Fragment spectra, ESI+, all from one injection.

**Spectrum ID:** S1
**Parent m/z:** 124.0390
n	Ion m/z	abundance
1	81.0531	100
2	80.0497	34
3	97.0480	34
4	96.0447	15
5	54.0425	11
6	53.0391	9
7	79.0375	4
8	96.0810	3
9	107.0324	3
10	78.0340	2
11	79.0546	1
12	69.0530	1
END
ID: The ion is C6H6NO2+. RT 1.6 min. Energy setting: 53.

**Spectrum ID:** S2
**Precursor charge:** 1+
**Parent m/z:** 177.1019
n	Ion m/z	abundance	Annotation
1	154.0504	100
2	80.0498	62	C5H6N+ (C5H7NO lost)
3	177.1028	52	C10H13N2O+ (precursor)
4	92.0498	48	C6H6N+ (C4H7NO lost)
5	53.0392	15	C4H5+ (C6H8N2O lost)
6	108.0447	12	C6H6NO+ (C4H7N lost)
7	70.0654	11	C4H8N+ (C6H5NO lost)
8	159.0923	8	C10H11N2+ (H2O lost)
9	132.0812	7	C9H10N+ (CH3NO lost)
10	117.0578	6
11	98.0604	6	C5H8NO+ (C5H5N lost)
12	130.0655	5	C9H8N+ (CH5NO lost)
13	118.0652	5	C8H8N+ (C2H5NO lost)
14	84.0447	5	C4H6NO+ (C6H7N lost)
END
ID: Best ion formula, uncertain: C10H13N2O+. (p = 0.53). RT 1.7 min. Energy setting: 53.

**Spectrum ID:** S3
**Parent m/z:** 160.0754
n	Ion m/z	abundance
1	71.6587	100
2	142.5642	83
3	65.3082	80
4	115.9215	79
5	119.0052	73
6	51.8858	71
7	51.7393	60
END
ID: Best ion formula, uncertain: C10H10NO+. A better scan would help confirm this. Much of the strong signal is not assigned to this ion. The spectrum may be mixed. RT 1.7 min. Energy setting: 53.

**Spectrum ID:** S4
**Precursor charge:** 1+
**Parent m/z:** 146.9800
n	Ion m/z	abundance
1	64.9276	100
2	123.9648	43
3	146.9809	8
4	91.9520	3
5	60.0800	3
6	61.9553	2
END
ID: Likely inorganic or metal-containing ion. (p = 0.65). RT 1.7 min. Energy setting: 53.

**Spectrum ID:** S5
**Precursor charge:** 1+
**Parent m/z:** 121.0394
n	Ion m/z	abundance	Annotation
1	121.0400	100	C6H5N2O+ (precursor)
2	93.0450	81	C5H5N2+ (CO lost)
3	66.0342	35	C4H4N+ (C2HNO lost)
4	67.0027	1
END
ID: C6H5N2O+; most likely C6H4N2O as [M+H]+. No structure assigned. (p = 0.80). RT 1.8 min. Energy setting: 53.

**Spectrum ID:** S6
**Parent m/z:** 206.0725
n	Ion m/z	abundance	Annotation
1	206.0737	100	C12H13ClN+ (precursor)
2	153.0703	76
3	152.0623	63
4	143.0734	44	C10H9N+•
5	154.0779	35	C12H10+•
6	125.0157	20	C7H6Cl+ (C5H7N lost)
7	138.0110	13	C7H5ClN+ (C5H8 lost)
8	128.0623	12	C10H8+•
9	115.0545	11	C9H7+ (C3H6ClN lost)
10	81.0574	10
11	67.0545	10	C5H7+ (C7H6ClN lost)
12	130.0405	9
13	189.0468	8	C12H10Cl+ (NH3 lost)
14	80.0495	8	C5H6N+ (C7H7Cl lost)
END
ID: The ion is C12H13ClN+. Another ion of the same compound would help confirm this. (p = 0.96). RT 1.9 min. Energy setting: 53.

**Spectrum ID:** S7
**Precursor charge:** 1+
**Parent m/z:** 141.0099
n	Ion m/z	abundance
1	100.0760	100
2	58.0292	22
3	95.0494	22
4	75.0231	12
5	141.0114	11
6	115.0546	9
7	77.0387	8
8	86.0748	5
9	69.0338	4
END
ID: Not annotated. RT 2.3 min. Energy setting: 53.

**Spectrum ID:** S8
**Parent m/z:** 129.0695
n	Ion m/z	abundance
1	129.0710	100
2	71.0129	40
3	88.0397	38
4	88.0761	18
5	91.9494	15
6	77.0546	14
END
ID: Best ion formula, uncertain: C10H9+. A better scan would help confirm this. RT 2.3 min. Energy setting: 53.

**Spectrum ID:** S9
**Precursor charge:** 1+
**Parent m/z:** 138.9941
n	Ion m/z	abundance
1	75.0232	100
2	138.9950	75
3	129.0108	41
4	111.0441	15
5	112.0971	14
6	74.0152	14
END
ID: C7H4ClO+; most likely C7H5ClO2 as [M+H-H2O]+. No structure assigned. A better scan would help confirm this. (p = 0.81). RT 2.3 min. Energy setting: 53.
Ranked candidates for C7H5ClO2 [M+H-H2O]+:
  2-Chlorobenzoic acid, O=C(O)c1ccccc1Cl 0.35
  4-Chlorobenzoic acid, O=C(O)c1ccc(Cl)cc1 0.11
  other 0.54

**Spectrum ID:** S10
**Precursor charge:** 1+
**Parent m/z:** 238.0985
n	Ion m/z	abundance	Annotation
1	125.0156	100	C7H6Cl+ chlorobenzyl
2	238.1000	21	C13H17ClNO+ (precursor)
3	119.0734	17	C8H9N+•
4	220.0972	15
5	89.0388	13	C7H5+ (C6H12ClNO lost)
6	128.0625	12	C10H8+•
7	129.0703	9	C10H9+ (C3H8ClNO lost)
8	179.0631	9	C11H12Cl+ (C2H5NO lost)
9	115.0545	9	C9H7+ (C4H10ClNO lost)
10	116.0628	8
11	207.0585	7	C12H12ClO+ (CH5N lost)
12	192.1023	7
13	98.9999	5	C5H4Cl+ (C8H13NO lost)
14	91.0549	5	C7H7+ (C6H10ClNO lost)
END
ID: Likely Ketamine, CNC1(c2ccccc2Cl)CCCCC1=O (C13H16ClNO, [M+H]+). Likely class: Benzene and substituted derivatives. (p = 0.72). RT 2.5 min. Energy setting: 53.
Ranked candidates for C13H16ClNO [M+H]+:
  Ketamine, CNC1(c2ccccc2Cl)CCCCC1=O 0.72
  other 0.28

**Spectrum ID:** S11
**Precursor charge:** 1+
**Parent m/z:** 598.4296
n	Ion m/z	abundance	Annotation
1	405.3748	100	C27H49O2+ (C6H11NO6 lost)
2	91.9509	57
3	57.0703	56	C4H9+
4	545.3868	33	C33H53O6+ (2 H2O + NH3 lost)
5	111.0441	31	C6H7O2+
6	492.8111	23
7	463.0239	19
8	85.0286	19	C4H5O2+
9	185.0198	17
10	79.9213	17
END
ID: C33H60NO8+; most likely C33H56O8 as [M+NH4]+. No structure assigned. (p = 0.89). RT 2.8 min. Energy setting: 53.
Ranked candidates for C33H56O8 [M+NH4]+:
  CCCCCCCCCCCCCCCCCCCCCc1cc(O)cc(OC2OC(C(=O)O)C(O)C(O)C2O)c1 (in silico) 0.18
  other 0.82

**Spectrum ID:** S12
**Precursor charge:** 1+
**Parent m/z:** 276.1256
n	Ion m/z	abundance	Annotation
1	58.9955	100	C2H3S+
2	276.1279	69	C12H22NO4S+ (precursor)
3	67.0546	52	C5H7+
4	91.0545	39	C7H7+ (C5H15NO4S lost)
5	56.0499	28	C3H6N+
6	95.0494	25	C6H7O+ (C6H15NO3S lost)
7	86.0064	25	C3H4NS+ (C9H18O4 lost)
8	55.0547	20	C4H7+
9	97.0111	19	C5H5S+ (C7H17NO4 lost)
10	79.0546	19	C6H7+ (C6H15NO4S lost)
11	81.0704	16	C6H9+ (C6H13NO4S lost)
12	95.0858	16	C7H11+ (C5H11NO4S lost)
13	53.0392	15	C4H5+
14	58.9930	13
END
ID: C12H22NO4S+; most likely C12H21NO4S as [M+H]+. No structure assigned. A better scan would help confirm this. (p = 0.72). RT 2.8 min. Energy setting: 53.
Ranked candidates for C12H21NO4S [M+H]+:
  2-(7-carboxyheptyl)-1,3-thiazolidine-4-carboxylic acid, O=C(O)CCCCCCCC1NC(C(=O)O)CS1 0.38
  other 0.62

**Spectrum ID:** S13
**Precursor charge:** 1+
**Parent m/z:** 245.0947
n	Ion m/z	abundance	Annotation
1	70.0654	100	C4H8N+ (C6H9NO3S lost)
2	181.0975	80	C9H13N2O2+ (CH4OS lost)
3	125.0713	33	C6H9N2O+ (C4H8O2S lost)
4	84.0444	14	C4H6NO+ (C6H11NO2S lost)
5	181.1127	11
6	218.1392	9
7	221.9001	9
8	96.0891	8
END
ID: [M+H]+ of C10H16N2O3S; a weak lead is Cyclo(L-Pro-OMet), C[S+]([O-])CCC1NC(=O)C2CCCN2C1=O or something close to it. Likely class: Carboxylic acids and derivatives. (p = 0.63). RT 2.8 min. Energy setting: 53.
Ranked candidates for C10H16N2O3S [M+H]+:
  Cyclo(L-Pro-OMet), C[S+]([O-])CCC1NC(=O)C2CCCN2C1=O 0.63
  other 0.37

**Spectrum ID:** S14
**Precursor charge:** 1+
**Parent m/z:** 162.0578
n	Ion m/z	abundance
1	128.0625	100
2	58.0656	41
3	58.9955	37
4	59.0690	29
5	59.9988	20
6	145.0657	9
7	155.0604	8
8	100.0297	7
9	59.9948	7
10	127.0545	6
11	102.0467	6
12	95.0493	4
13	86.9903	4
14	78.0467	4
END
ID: C6H12NO2S+; most likely C6H11NO2S as [M+H]+. No structure assigned. Much of the strong signal is not assigned to this ion. RT 3.0 min. Energy setting: 53.

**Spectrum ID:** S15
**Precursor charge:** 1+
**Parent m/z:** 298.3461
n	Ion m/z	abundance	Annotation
1	298.3476	100	C20H44N+ (precursor)
2	58.0656	25	C3H8N+
3	186.2225	13	C12H28N+ (C8H16 lost)
4	57.0704	13	C4H9+
5	158.1908	11	C10H24N+ (C10H20 lost)
6	71.0857	2	C5H11+
7	85.1013	1	C6H13+
8	238.1234	1
9	53.0028	1
END
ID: [M]+ of C20H44N; a weak lead is Octyl-decyl-dimethylammonium, CCCCCCCCCC[N+](C)(C)CCCCCCCC or something close to it. Likely class: Organonitrogen compounds. (p = 0.50). RT 3.0 min. Energy setting: 53.
Ranked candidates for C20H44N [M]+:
  Octyl-decyl-dimethylammonium, CCCCCCCCCC[N+](C)(C)CCCCCCCC 0.50
  other 0.50

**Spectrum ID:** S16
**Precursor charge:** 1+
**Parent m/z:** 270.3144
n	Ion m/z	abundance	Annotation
1	270.3163	100	C18H40N+ (precursor)
2	158.1909	23	C10H24N+ (C8H16 lost)
3	58.0656	23	C3H8N+
4	57.0704	13	C4H9+
5	71.0858	4	C5H11+ (C13H29N lost)
6	55.0548	2	C4H7+
7	108.8724	2
END
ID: C18H40N+; most likely C18H40N as [M]+. No structure assigned. Likely class: Organonitrogen compounds. (p = 0.88). RT 3.1 min. Energy setting: 53.
Ranked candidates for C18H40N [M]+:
  Dimethyldioctylammonium, CCCCCCCC[N+](C)(C)CCCCCCCC 0.29
  other 0.71

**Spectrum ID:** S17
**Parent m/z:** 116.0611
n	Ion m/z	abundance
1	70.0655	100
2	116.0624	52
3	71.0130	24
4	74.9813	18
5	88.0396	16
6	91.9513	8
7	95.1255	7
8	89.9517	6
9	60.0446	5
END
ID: Unknown. RT 3.2 min. Energy setting: 53.

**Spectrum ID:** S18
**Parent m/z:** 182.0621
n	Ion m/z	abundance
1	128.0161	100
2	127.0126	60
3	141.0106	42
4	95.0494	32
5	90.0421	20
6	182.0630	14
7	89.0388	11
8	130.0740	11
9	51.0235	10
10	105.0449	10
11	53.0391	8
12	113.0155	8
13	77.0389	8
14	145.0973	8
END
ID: Not annotated. RT 3.2 min. Energy setting: 53.

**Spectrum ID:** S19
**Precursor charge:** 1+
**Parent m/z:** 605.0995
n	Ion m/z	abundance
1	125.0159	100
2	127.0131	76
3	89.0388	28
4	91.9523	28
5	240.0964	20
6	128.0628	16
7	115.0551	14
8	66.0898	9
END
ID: Unknown. RT 3.3 min. Energy setting: 53.

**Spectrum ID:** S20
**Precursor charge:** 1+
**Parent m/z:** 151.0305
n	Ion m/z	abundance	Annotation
1	115.0546	100	C9H7+ (HCl lost)
2	116.0625	69	C9H8+•
3	110.0351	41
4	151.0314	40	C9H8Cl+ (precursor)
5	113.9641	26
6	82.0402	21
7	55.0296	19
8	87.0045	14
9	72.9372	10
10	94.0402	9
11	91.9512	9
12	62.8841	8
13	108.9585	8
14	50.0076	7
END
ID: The ion is C9H8Cl+. A better scan would help confirm this. (p = 0.97). RT 3.6 min. Energy setting: 53.

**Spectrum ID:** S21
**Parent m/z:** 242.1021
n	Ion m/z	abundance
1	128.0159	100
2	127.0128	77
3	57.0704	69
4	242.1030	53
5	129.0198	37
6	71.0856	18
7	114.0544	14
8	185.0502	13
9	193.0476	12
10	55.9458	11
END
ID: Unassigned. The spectrum may be mixed. RT 3.7 min. Energy setting: 53.

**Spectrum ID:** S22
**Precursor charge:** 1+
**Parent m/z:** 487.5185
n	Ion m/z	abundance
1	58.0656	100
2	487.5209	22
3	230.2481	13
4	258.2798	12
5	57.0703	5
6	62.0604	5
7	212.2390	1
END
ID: Not annotated. RT 3.8 min. Energy setting: 53.

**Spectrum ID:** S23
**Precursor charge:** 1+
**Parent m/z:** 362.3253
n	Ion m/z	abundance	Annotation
1	362.3269	100	C20H44NO4+ (precursor)
2	70.0654	38	C4H8N+
3	300.2903	38	C18H38NO2+ (C2H6O2 lost)
4	146.1181	18	C7H16NO2+
5	132.1025	15	C6H14NO2+
6	57.0703	10	C4H9+
7	86.0966	10	C5H12N+
8	342.9503	5
9	141.9476	5
10	71.0857	5	C5H11+
11	68.0499	5	C4H6N+
12	58.0655	4	C3H8N+
13	128.9069	4
14	84.0809	4	C5H10N+
END
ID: [M+H]+ of C20H43NO4; a weak lead is CCCCCCCCCCCCN(CCOCCO)CCOCCO or something close to it. Likely class: Organonitrogen compounds. (p = 0.61). RT 4.3 min. Energy setting: 53.
Ranked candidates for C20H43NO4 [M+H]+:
  CCCCCCCCCCCCN(CCOCCO)CCOCCO 0.61
  other 0.39

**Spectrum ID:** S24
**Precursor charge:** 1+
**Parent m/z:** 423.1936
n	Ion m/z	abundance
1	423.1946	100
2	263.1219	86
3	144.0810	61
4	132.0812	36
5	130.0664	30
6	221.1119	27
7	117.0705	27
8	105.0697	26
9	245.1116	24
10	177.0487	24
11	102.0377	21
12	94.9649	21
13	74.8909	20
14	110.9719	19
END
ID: Unassigned. RT 4.6 min. Energy setting: 53.

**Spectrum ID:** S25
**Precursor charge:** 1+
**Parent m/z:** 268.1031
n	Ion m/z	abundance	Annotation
1	136.0623	100	C5H6N5+ protonated adenine
2	137.0465	17	C5H5N4O+ (C5H9NO3 lost)
3	119.0357	16	C5H3N4+ (C5H11NO4 lost)
4	91.9512	11
5	268.1036	10	C10H14N5O4+ (precursor)
6	254.7168	9
7	91.8966	8
8	67.8957	7
END
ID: Likely Adenosine, Nc1ncnc2c1ncn2C1OC(CO)C(O)C1O (C10H13N5O4, [M+H]+). Likely class: Purine nucleosides. (p = 0.82). RT 4.7 min. Energy setting: 53.
Ranked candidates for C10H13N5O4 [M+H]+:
  Adenosine, Nc1ncnc2c1ncn2C1OC(CO)C(O)C1O 0.82
  other 0.18

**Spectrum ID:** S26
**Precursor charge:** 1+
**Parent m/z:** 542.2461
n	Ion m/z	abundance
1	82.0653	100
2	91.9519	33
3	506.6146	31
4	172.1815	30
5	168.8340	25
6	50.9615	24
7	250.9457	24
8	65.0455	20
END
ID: No confident match or formula. RT 5.1 min. Energy setting: 53.

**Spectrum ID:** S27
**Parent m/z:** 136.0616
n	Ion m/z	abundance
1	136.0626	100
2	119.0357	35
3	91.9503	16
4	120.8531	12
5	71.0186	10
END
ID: The ion is C5H6N5+. RT 5.2 min. Energy setting: 53.

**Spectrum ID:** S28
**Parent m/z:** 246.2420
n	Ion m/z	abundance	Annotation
1	55.0548	100	C4H7+ (C10H25NO2 lost)
2	246.2438	66	C14H32NO2+ (precursor)
3	58.0656	56	C3H8N+ (C11H24O2 lost)
4	62.0604	37	C2H8NO+ (C12H24O lost)
5	69.0702	36	C5H9+ (C9H23NO2 lost)
6	225.1387	18
7	191.0938	16
8	119.0042	16
END
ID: C14H32NO2+; most likely C14H31NO2 as [M+H]+. No structure assigned. (p = 0.78). RT 5.5 min. Energy setting: 53.
Ranked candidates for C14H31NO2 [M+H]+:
  12-hydroxy-N,N-dimethyldodecan-1-amine oxide, C[N+](C)([O-])CCCCCCCCCCCCO 0.17
  other 0.83

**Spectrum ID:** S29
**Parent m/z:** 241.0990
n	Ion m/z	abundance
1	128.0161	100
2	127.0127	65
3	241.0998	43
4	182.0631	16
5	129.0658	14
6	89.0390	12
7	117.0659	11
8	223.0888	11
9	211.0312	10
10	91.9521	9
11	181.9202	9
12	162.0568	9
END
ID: Losses from the precursor: H2O to 223.0888. RT 5.6 min. Energy setting: 53.

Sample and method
Source: Rattus norvegicus
Instrument: Thermo Q Exactive Orbitrap
Preparation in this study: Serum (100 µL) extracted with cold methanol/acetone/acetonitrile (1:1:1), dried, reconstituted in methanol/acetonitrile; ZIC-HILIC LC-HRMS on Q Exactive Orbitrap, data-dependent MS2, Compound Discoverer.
Time: 3 weeks treatment
Dose: 15 mg/kg/day
Treatment: fluoxetine
Material: serum
Health: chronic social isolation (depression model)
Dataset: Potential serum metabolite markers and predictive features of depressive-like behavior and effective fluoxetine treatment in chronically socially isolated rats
